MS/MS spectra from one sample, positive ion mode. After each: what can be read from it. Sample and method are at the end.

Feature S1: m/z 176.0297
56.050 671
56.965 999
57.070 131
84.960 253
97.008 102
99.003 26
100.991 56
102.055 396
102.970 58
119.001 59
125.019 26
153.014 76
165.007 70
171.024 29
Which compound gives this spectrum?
No confident match or formula. Retention time: 91 s.

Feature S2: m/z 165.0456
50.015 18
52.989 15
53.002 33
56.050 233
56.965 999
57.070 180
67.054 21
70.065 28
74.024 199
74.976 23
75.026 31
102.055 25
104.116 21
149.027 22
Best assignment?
By mass alone: 74.024 C2H4NO2+. Retention time: 92 s.

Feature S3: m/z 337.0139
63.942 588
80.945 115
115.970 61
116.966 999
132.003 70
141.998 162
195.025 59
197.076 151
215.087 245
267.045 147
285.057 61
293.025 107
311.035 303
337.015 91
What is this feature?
Losses from the precursor: CO2 to 293.025. Retention time: 92 s.

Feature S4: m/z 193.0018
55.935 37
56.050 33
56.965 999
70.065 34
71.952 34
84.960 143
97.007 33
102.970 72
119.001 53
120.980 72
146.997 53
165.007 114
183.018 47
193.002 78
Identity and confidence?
Reads as calcium adduct ion (CaC4H9O6+). Estimated probability 0.95. Retention time: 90 s.

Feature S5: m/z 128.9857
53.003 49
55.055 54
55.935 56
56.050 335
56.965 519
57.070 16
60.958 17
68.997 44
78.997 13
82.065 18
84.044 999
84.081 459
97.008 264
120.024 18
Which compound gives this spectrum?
Not annotated. Retention time: 93 s.

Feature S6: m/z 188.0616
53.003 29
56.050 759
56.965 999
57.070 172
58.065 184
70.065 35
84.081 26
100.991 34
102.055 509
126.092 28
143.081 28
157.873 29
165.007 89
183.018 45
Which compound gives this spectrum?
Unassigned. Retention time: 92 s.

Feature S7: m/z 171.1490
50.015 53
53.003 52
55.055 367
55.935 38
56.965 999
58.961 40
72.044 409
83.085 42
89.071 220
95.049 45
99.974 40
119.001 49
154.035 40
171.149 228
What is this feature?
C9H19N2O+; most likely C9H18N2O as [M+H]+. No structure assigned. Retention time: 92 s.

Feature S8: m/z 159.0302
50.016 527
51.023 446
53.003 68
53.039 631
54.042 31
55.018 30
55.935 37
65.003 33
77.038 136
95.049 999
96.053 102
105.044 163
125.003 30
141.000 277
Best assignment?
Ion formula C6H8NO2S+; adduct and structure open. Class: Benzene and substituted derivatives. What was isolated is the M+1 isotope of that ion. Estimated probability 0.98. Retention time: 91 s.

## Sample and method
Source: Homo sapiens
MS platform: Q Exactive
Sample: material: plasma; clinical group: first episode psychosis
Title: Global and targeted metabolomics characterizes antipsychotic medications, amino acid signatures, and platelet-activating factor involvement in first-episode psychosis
